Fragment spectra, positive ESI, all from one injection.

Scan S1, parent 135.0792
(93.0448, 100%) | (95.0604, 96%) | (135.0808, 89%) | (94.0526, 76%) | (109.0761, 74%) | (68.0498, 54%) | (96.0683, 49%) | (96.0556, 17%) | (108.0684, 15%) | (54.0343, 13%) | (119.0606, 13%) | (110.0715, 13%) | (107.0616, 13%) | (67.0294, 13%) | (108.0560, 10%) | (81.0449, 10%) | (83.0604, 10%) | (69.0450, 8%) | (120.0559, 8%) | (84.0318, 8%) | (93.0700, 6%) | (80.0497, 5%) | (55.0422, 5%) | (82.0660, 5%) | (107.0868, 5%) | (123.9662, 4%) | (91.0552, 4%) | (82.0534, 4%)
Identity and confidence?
Best ion formula, uncertain: C9H11O+. This scan alone may not settle the call. Some main peaks are unassigned, so the spectrum may be mixed. Retention 5.6 min.

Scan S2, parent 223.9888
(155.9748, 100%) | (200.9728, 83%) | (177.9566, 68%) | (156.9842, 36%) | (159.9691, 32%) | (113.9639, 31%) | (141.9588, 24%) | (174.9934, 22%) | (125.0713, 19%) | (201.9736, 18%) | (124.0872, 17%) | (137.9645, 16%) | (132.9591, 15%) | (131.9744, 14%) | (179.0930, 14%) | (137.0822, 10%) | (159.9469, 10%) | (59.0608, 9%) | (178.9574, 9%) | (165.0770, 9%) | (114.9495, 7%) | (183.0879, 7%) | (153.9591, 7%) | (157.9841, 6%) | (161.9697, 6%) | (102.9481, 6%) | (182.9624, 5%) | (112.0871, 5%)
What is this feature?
Likely inorganic or metal-containing ion. Estimated probability 0.80. Retention 5.6 min.

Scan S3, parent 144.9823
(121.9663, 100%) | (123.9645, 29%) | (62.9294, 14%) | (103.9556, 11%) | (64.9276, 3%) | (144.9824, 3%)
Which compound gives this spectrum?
Likely inorganic or metal-containing ion. Estimated probability 0.80. Retention 5.6 min.

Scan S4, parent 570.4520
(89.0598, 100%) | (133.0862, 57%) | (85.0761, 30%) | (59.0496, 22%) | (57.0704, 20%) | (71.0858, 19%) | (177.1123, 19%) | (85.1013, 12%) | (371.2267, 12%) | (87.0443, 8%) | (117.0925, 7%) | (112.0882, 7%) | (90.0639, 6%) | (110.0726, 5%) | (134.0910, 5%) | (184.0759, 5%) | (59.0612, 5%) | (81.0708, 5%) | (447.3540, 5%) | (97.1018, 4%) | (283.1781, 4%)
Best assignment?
C29H64NO9+; most likely C29H60O9 as [M+NH4]+. No structure assigned. Class: Organooxygen compounds. Estimated probability 0.96. Retention 5.6 min.
Chance of each structure for C29H60O9 [M+NH4]+: CCCCCCCCCCCCCOCCOCCOCCOCCOCCOCCOCCOCCO (0.22) | CCCCCCCCCCCC(C)OCCOCCOCCOCCOCCOCCOCCOCCO (0.15) | not listed (0.63)
Assigned peaks: 371.2267 = C16H35O9+ | 177.1123 = C8H17O4+ | 133.0862 = C6H13O3+ | 97.1018 = C7H13+ | 89.0598 = C4H9O2+ | 87.0443 = C4H7O2+ | 85.1013 = C6H13+ | 81.0708 = C6H9+ | 71.0858 = C5H11+ | 59.0496 = C3H7O+ | 57.0704 = C4H9+

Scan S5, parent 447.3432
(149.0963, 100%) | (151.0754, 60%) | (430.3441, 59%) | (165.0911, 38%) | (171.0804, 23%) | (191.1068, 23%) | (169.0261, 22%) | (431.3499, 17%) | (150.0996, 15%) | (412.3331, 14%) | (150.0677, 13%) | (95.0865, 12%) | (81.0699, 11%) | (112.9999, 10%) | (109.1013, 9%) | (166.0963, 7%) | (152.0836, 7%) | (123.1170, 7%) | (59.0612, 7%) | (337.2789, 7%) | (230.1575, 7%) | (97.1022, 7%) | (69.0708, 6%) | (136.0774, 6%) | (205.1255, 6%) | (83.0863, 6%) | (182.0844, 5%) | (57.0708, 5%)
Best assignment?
Best ion formula, uncertain: C28H47O4+. This scan alone may not settle the call. Estimated probability 0.62. Retention 5.6 min.
Assigned peaks: 430.3441 = C28H46O3+• | 412.3331 = C28H44O2+• | 191.1068 = C12H15O2+ | 171.0804 = C12H11O+ | 165.0911 = C10H13O2+ | 151.0754 = C9H11O2+ | 150.0677 = C9H10O2+• | 149.0963 = C10H13O+ | 123.1170 = C9H15+ | 109.1013 = C8H13+ | 97.1022 = C7H13+ | 95.0865 = C7H11+ | 83.0863 = C6H11+ | 81.0699 = C6H9+ | 69.0708 = C5H9+ | 57.0708 = C4H9+

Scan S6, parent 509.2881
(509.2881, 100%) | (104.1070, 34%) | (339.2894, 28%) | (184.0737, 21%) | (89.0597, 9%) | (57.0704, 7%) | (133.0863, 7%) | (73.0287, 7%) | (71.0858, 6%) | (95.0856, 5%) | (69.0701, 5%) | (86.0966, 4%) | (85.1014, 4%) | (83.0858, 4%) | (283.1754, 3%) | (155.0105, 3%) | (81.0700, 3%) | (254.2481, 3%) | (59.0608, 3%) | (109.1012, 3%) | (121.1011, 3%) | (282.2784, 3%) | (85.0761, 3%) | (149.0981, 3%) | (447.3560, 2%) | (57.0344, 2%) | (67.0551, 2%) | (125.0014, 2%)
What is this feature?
Fragments with one fitting formula: 121.1011 C9H13+, 109.1012 C8H13+, 104.1070 C5H14NO+, 95.0856 C7H11+, 89.0597 C4H9O2+, 86.0966 C5H12N+, 85.1014 C6H13+, 85.0761 C4H9N2+, 83.0858 C6H11+, 81.0700 C6H9+, 73.0287 C3H5O2+, 71.0858 C5H11+, 69.0701 C5H9+, 67.0551 C5H7+, 59.0608 C2H7N2+, 57.0704 C4H9+, 57.0344 C3H5O+. Often a marker: 104.1070 (choline), 89.0597 (polyethylene glycol unit); isomers are possible. No formula scored well. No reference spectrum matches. Retention 5.7 min.

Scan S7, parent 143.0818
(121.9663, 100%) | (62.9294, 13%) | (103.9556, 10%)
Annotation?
Best ion formula, uncertain: C6H11N2O2+. Some main peaks are unassigned, so the spectrum may be mixed. Retention 5.7 min.

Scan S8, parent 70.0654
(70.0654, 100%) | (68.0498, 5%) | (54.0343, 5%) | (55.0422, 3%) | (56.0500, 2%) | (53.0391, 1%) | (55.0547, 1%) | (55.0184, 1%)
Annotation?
C4H8N+; most likely C4H7N as [M+H]+. No structure assigned. Estimated probability 0.98. Retention 5.7 min.
Chance of each structure for C4H7N [M+H]+: 1-Pyrroline, C1=NCCC1 (0.15) | 2-methylcyclopropan-1-imine, CC1CC1=N (0.04) | not listed (0.81)
Assigned peaks: 70.0654 = C4H8N+ (precursor) | 56.0500 = C3H6N+ loss of CH2 | 54.0343 = C3H4N+ loss of CH4 | 53.0391 = C4H5+ loss of NH3

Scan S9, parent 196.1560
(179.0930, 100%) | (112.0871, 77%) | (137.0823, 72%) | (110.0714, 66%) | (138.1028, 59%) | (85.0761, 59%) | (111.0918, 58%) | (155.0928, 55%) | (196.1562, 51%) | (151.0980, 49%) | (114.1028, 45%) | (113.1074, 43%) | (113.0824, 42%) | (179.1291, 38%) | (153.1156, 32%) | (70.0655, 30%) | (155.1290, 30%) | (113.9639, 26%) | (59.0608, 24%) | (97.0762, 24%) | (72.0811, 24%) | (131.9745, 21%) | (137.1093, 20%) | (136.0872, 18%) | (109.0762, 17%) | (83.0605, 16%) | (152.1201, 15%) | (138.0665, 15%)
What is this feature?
Best ion formula, uncertain: C9H18N5+. Estimated probability 0.88. Retention 5.7 min.
Assigned peaks: 196.1562 = C9H18N5+ (precursor) | 179.1291 = C9H15N4+ loss of NH3 | 155.1290 = C7H15N4+ loss of C2H3N | 151.0980 = C7H11N4+ loss of C2H7N | 138.1028 = C7H12N3+ loss of C2H6N2 | 137.0823 = C6H9N4+ loss of C3H9N | 136.0872 = C7H10N3+ loss of C2H8N2 | 114.1028 = C5H12N3+ loss of C4H6N2 | 113.1074 = C6H13N2+ loss of C3H5N3 | 113.0824 = C4H9N4+ loss of C5H9N | 112.0871 = C5H10N3+ loss of C4H8N2 | 111.0918 = C6H11N2+ loss of C3H7N3 | 110.0714 = C5H8N3+ loss of C4H10N2 | 109.0762 = C6H9N2+ loss of C3H9N3 | 97.0762 = C5H9N2+ loss of C4H9N3 | 85.0761 = C4H9N2+ | 83.0605 = C4H7N2+ | 72.0811 = C4H10N+ | 70.0655 = C4H8N+ | 59.0608 = C2H7N2+

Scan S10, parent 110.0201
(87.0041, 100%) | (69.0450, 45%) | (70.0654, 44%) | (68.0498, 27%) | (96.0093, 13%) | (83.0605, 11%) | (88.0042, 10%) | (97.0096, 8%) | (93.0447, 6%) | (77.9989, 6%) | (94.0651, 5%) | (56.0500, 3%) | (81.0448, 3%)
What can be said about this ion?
Reads as magnesium adduct ion (MgC2H4N3O+). This scan alone may not settle the call. Estimated probability 0.89. Retention 5.7 min.

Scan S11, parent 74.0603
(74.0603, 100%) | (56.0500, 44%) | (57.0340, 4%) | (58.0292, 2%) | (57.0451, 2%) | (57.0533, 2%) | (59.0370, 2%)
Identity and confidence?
C3H8NO+; most likely C3H7NO as [M+H]+. No structure assigned. Estimated probability 0.96. Retention 5.7 min.
Chance of each structure for C3H7NO [M+H]+: Aminoacetone, CC(=O)CN (0.42) | Acetone oxime, CC(C)=NO (0.06) | N-Methylacetamide, CNC(C)=O (0.03) | 3-Aminopropanal, NCCC=O (0.03) | not listed (0.46)
Assigned peaks: 74.0603 = C3H8NO+ (precursor) | 58.0292 = C2H4NO+ loss of CH4 | 57.0340 = C3H5O+ loss of NH3 | 56.0500 = C3H6N+ loss of H2O

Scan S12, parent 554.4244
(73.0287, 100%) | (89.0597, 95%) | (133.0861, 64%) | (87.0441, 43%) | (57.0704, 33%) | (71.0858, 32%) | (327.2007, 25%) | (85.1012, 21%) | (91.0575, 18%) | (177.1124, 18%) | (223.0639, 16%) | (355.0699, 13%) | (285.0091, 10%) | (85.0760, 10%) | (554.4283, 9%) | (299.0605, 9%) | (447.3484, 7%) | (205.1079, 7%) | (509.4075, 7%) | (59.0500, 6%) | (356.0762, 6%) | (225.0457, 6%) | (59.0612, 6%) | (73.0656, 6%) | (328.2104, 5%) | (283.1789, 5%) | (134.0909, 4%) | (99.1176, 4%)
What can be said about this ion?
C28H60NO9+; most likely C28H56O9 as [M+NH4]+. No structure assigned. This scan alone may not settle the call. Estimated probability 0.90. Retention 5.7 min.
Chance of each structure for C28H56O9 [M+NH4]+: CCCCCCCCCCCCCC(=O)OCCOCCOCCOCCOCCOCCOCCO (0.23) | not listed (0.77)
Assigned peaks: 554.4283 = C28H60NO9+ (precursor) | 509.4075 = C27H57O8+ loss of CH3NO | 327.2007 = C14H31O8+ | 205.1079 = C9H17O5+ | 177.1124 = C8H17O4+ | 133.0861 = C6H13O3+ | 99.1176 = C7H15+ | 89.0597 = C4H9O2+ | 87.0441 = C4H7O2+ | 85.1012 = C6H13+ | 73.0656 = C4H9O+ | 73.0287 = C3H5O2+ | 71.0858 = C5H11+ | 59.0500 = C3H7O+ | 57.0704 = C4H9+

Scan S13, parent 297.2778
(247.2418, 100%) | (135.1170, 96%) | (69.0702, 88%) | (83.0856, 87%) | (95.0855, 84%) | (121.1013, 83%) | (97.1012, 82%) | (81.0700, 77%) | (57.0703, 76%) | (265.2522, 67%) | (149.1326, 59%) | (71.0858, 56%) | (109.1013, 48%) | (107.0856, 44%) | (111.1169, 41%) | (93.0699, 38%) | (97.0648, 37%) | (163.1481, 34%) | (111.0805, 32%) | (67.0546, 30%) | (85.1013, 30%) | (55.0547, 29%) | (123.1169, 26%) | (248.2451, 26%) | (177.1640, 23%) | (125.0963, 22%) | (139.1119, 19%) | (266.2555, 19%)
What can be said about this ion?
A weak lead: FA 18:1 methyl ester, C19H36O2, [M+H]+. Estimated probability 0.65. Retention 5.7 min.
Assigned peaks: 265.2522 = C18H33O+ loss of CH4O | 247.2418 = C18H31+ loss of CH6O2 | 163.1481 = C12H19+ | 149.1326 = C11H17+ | 139.1119 = C9H15O+ | 135.1170 = C10H15+ | 125.0963 = C8H13O+ | 123.1169 = C9H15+ | 121.1013 = C9H13+ | 111.1169 = C8H15+ | 111.0805 = C7H11O+ | 109.1013 = C8H13+ | 107.0856 = C8H11+ | 97.1012 = C7H13+ | 97.0648 = C6H9O+ | 95.0855 = C7H11+ | 93.0699 = C7H9+ | 85.1013 = C6H13+ | 83.0856 = C6H11+ | 81.0700 = C6H9+ | 71.0858 = C5H11+ | 69.0702 = C5H9+ | 67.0546 = C5H7+ | 57.0703 = C4H9+ | 55.0547 = C4H7+

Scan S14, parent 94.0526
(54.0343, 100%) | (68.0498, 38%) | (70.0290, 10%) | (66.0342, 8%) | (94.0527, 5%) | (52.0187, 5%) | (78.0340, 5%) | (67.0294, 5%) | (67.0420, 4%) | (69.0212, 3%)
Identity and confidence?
Fragments with one fitting formula: 66.0342 C4H4N+, 54.0343 C3H4N+. No formula scored well. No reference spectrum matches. Retention 5.8 min.

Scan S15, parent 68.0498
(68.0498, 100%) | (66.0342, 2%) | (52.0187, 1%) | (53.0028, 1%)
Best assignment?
C4H6N+; most likely C4H5N as [M+H]+. No structure assigned. Retention 5.8 min.

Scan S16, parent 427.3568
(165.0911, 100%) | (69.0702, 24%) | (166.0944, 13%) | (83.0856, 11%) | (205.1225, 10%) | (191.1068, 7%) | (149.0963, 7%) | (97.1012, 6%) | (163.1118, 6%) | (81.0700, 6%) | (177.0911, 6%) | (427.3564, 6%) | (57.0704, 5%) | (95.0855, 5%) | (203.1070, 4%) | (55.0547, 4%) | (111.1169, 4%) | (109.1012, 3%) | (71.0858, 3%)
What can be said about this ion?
C29H47O2+; most likely C29H46O2 as [M+H]+. No structure assigned. Class: Prenol lipids. Estimated probability 0.84. Retention 5.8 min.
Chance of each structure for C29H46O2 [M+H]+: CC(C)=CCCC(C)=CCCC(C)CCCC1(C)CCc2c(C)c(O)c(C)c(C)c2O1 (0.49) | not listed (0.51)
Assigned peaks: 427.3564 = C29H47O2+ (precursor) | 205.1225 = C13H17O2+ | 203.1070 = C13H15O2+ | 191.1068 = C12H15O2+ | 177.0911 = C11H13O2+ | 165.0911 = C10H13O2+ | 163.1118 = C11H15O+ | 149.0963 = C10H13O+ | 111.1169 = C8H15+ | 97.1012 = C7H13+ | 95.0855 = C7H11+ | 83.0856 = C6H11+ | 81.0700 = C6H9+ | 69.0702 = C5H9+ | 57.0704 = C4H9+ | 55.0547 = C4H7+

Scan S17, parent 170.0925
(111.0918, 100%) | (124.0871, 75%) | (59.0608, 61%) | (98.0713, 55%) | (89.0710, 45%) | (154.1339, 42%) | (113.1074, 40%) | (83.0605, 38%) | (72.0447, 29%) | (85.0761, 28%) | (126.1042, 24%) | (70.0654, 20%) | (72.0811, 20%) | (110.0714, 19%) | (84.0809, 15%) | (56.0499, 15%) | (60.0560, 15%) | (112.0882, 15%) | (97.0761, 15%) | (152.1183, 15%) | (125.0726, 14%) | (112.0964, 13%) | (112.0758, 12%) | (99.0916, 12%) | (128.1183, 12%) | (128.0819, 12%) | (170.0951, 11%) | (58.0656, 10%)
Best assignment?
C7H12N3O2+; most likely C7H11N3O2 as [M+H]+. No structure assigned. Estimated probability 0.78. Retention 5.8 min.
Chance of each structure: 1-Methyl-L-histidine, Cn1cnc(CC(N)C(=O)O)c1 as [M+H]+ (0.06) | 3-methylhistidine, C[n+]1c[nH]cc1CC(N)C(=O)O as [M+H]+ (0.06) | 2-(1H-imidazol-5-ylmethylamino)propanoic acid, CC(NCc1cnc[nH]1)C(=O)O as [M+H]+ (0.04) | not listed (0.84)
Assigned peaks: 128.0819 = C5H10N3O+ loss of C2H2O | 124.0871 = C6H10N3+ loss of CH2O2 | 112.0758 = C6H10NO+ loss of CH2N2O | 111.0918 = C6H11N2+ loss of CHNO2 | 110.0714 = C5H8N3+ loss of C2H4O2 | 99.0916 = C5H11N2+ loss of C2HNO2 | 98.0713 = C4H8N3+ loss of C3H4O2 | 97.0761 = C5H9N2+ loss of C2H3NO2 | 89.0710 = C3H9N2O+ loss of C4H3NO | 85.0761 = C4H9N2+ loss of C3H3NO2 | 84.0809 = C5H10N+ loss of C2H2N2O2 | 83.0605 = C4H7N2+ loss of C3H5NO2 | 72.0811 = C4H10N+ loss of C3H2N2O2 | 72.0447 = C3H6NO+ loss of C4H6N2O | 70.0654 = C4H8N+ | 59.0608 = C2H7N2+ | 58.0656 = C3H8N+ | 56.0499 = C3H6N+

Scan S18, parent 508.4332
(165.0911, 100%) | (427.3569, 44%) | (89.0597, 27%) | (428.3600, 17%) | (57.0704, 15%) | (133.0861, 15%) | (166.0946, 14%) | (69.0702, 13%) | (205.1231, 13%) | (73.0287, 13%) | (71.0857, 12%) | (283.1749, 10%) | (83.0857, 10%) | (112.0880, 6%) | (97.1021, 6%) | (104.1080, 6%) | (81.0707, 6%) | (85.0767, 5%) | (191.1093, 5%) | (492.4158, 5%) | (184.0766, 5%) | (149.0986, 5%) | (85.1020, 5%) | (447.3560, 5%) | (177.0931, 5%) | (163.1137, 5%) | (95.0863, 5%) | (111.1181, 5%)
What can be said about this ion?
C31H58NO4+; most likely C31H54O4 as [M+NH4]+. No structure assigned. Estimated probability 0.77. Retention 5.8 min.
Assigned peaks: 427.3569 = C29H47O2+ loss of C2H11NO2 | 205.1231 = C13H17O2+ | 165.0911 = C10H13O2+ | 97.1021 = C7H13+ | 95.0863 = C7H11+ | 85.1020 = C6H13+ | 83.0857 = C6H11+ | 81.0707 = C6H9+ | 73.0287 = C3H5O2+ | 71.0857 = C5H11+ | 69.0702 = C5H9+ | 57.0704 = C4H9+

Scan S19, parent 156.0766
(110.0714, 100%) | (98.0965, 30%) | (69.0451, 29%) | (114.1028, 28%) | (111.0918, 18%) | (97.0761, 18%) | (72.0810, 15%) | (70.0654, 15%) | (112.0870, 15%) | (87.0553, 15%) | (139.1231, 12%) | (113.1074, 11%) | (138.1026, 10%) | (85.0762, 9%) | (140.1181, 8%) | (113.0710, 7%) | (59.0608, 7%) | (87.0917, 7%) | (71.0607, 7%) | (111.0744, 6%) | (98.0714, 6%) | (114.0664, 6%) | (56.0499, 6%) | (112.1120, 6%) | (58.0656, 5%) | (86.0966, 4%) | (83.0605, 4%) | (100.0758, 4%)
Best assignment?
Tentatively histidine, NC(Cc1c[nH]cn1)C(=O)O (C6H9N3O2, [M+H]+). Estimated probability 0.63. Retention 5.8 min.
Chance of each structure for C6H9N3O2 [M+H]+: histidine, NC(Cc1c[nH]cn1)C(=O)O (0.63) | not listed (0.37)
Assigned peaks: 114.0664 = C4H8N3O+ loss of C2H2O | 113.0710 = C5H9N2O+ loss of HNCO | 112.0870 = C5H10N3+ loss of CO2 | 110.0714 = C5H8N3+ loss of CH2O2 | 100.0758 = C5H10NO+ loss of CN2O | 98.0714 = C4H8N3+ loss of C2H2O2 | 97.0761 = C5H9N2+ loss of CHNO2 | 87.0553 = C3H7N2O+ loss of C3H3NO | 85.0762 = C4H9N2+ loss of C2HNO2 | 83.0605 = C4H7N2+ loss of C2H3NO2 | 72.0810 = C4H10N+ loss of C2N2O2 | 71.0607 = C3H7N2+ loss of C3H3NO2 | 70.0654 = C4H8N+ loss of C2H2N2O2 | 69.0451 = C3H5N2+ loss of C3H5NO2 | 59.0608 = C2H7N2+ loss of C4H3NO2 | 58.0656 = C3H8N+ loss of C3H2N2O2 | 56.0499 = C3H6N+

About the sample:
Organism or sample type: Mus musculus
Mass spectrometer: Q-Exactive
Preparation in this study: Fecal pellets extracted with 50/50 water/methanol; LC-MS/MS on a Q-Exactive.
Run details: extract: 50/50 water/methanol; material: feces; time: collection 9; treatment: intermittent hypoxia (IHH); setting: In chamber; medium: high-fat diet; latitude and longitude as deposited: 32.84 N, 117.26 W; cage: 1; dose: 8 weeks; genotype: LDLR knockout
Study: Mouse Fecal Metabolites
Keywords: Mouse, Fecal, Feces
